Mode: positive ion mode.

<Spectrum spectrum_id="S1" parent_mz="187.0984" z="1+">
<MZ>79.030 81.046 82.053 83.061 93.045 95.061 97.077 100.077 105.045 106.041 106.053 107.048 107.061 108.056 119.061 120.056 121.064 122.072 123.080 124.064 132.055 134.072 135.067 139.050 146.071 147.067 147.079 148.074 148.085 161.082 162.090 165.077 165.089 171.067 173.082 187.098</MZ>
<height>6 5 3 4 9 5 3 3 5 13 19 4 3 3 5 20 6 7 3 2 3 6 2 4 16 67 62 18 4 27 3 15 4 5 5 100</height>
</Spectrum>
Best ion formula, uncertain: C10H11N4+. (p = 0.65). RT 9.5 min.
Fragment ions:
187.098: precursor
173.082: C9H9N4+ loss of CH2
171.067: C9H7N4+ loss of CH4
161.082: C8H9N4+ loss of C2H2
148.074: C7H8N4+•
147.079: C8H9N3+•
147.067: C7H7N4+ loss of C3H4
146.071: C8H8N3+ loss of C2H3N
132.055: C7H6N3+ loss of C3H5N
119.061: C7H7N2+ loss of C3H4N2
107.061: C6H7N2+ loss of C4H4N2
106.053: C6H6N2+•
106.041: C5H4N3+ loss of C5H7N
105.045: C6H5N2+ loss of C4H6N2
95.061: C5H7N2+ loss of C5H4N2
93.045: C5H5N2+ loss of C5H6N2
83.061: C4H7N2+
81.046: C4H5N2+
79.030: C4H3N2+

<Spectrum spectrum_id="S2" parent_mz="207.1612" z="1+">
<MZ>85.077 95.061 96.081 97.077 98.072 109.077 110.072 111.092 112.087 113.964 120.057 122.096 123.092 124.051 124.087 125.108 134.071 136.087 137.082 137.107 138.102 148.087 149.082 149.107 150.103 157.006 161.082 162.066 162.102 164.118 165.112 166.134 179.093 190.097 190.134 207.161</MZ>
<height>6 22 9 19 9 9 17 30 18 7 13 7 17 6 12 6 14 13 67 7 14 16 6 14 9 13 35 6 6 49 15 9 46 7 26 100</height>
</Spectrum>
Fragments with one fitting formula: 164.118 C9H14N3+, 162.102 C9H12N3+, 150.103 C8H12N3+, 149.107 C9H13N2+, 148.087 C8H10N3+, 138.102 C7H12N3+, 137.107 C8H13N2+, 125.108 C7H13N2+, 123.092 C7H11N2+, 122.096 C8H12N+, 111.092 C6H11N2+, 109.077 C6H9N2+, 97.077 C5H9N2+, 96.081 C6H10N+, 95.061 C5H7N2+, 85.077 C4H9N2+. RT 10.1 min.

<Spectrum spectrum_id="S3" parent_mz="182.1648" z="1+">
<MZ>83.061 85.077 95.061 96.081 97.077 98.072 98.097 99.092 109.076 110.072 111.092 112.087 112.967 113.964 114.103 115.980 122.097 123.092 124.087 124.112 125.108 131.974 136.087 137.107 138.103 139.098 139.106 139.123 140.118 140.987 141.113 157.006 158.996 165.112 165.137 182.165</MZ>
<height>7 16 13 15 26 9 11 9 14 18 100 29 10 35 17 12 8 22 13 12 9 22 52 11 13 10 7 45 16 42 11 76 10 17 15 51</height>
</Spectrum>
Best ion formula, uncertain: C10H20N3+. The call may need more than this one scan. (p = 0.54). RT 10.2 min.
Fragment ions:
182.165: precursor
140.118: C7H14N3+ loss of C3H6
139.123: C8H15N2+ loss of C2H5N
138.103: C7H12N3+ loss of C3H8
137.107: C8H13N2+ loss of C2H7N
125.108: C7H13N2+ loss of C3H7N
124.112: C8H14N+ loss of C2H6N2
123.092: C7H11N2+ loss of C3H9N
122.097: C8H12N+ loss of C2H8N2
114.103: C5H12N3+ loss of C5H8
112.087: C5H10N3+ loss of C5H10
111.092: C6H11N2+ loss of C4H9N
110.072: C5H8N3+ loss of C5H12
109.076: C6H9N2+ loss of C4H11N
99.092: C5H11N2+ loss of C5H9N
98.097: C6H12N+ loss of C4H8N2
98.072: C4H8N3+ loss of C6H12
97.077: C5H9N2+ loss of C5H11N
96.081: C6H10N+ loss of C4H10N2
95.061: C5H7N2+ loss of C5H13N
85.077: C4H9N2+ loss of C6H11N
83.061: C4H7N2+ loss of C6H13N

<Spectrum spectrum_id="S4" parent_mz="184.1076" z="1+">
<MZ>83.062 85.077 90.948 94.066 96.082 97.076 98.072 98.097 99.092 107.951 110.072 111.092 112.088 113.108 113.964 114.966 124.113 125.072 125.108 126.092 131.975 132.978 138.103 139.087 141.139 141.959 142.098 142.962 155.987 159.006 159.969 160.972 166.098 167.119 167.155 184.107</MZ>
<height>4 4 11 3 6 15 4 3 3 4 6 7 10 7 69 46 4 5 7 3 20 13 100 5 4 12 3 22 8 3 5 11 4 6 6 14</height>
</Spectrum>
C8H14N3O2+; most likely C8H13N3O2 as [M+H]+. No structure assigned. Some main peaks are unassigned, so the spectrum may be mixed. RT 10.4 min.

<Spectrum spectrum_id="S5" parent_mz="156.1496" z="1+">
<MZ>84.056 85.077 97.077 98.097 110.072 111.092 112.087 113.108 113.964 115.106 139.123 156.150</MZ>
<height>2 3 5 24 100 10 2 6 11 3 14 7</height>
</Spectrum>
C8H18N3+; most likely C8H17N3 as [M+H]+. No structure assigned. Some main peaks are unassigned, so the spectrum may be mixed. RT 12.3 min.

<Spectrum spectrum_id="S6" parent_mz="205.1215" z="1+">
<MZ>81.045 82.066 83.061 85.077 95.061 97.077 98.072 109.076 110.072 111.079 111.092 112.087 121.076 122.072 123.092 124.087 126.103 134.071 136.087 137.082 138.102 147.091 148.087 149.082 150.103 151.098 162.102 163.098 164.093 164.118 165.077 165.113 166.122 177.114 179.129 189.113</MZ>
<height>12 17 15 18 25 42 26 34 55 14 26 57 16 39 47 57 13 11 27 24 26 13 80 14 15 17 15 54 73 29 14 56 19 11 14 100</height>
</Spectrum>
Fragments with one fitting formula: 164.118 C9H14N3+, 162.102 C9H12N3+, 150.103 C8H12N3+, 148.087 C8H10N3+, 147.091 C9H11N2+, 138.102 C7H12N3+, 111.092 C6H11N2+, 97.077 C5H9N2+, 85.077 C4H9N2+, 83.061 C4H7N2+, 82.066 C5H8N+. RT 13.3 min.

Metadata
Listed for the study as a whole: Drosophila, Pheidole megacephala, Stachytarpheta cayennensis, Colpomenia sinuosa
Mass spectrometer: Q Exactive
Method: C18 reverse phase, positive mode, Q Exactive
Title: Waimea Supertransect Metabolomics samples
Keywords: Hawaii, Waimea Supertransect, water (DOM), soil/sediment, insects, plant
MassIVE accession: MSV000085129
